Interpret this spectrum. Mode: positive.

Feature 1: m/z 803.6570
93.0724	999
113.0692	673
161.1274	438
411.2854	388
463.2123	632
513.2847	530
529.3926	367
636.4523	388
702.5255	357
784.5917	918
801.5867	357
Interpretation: Ion formula probably C53H87O5+. tR 510 s.

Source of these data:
Organism or sample type: Lecanicillium psalliotae
Instrument: Xevo TQ MS
Medium: brown rice
Strain: H35
Dataset: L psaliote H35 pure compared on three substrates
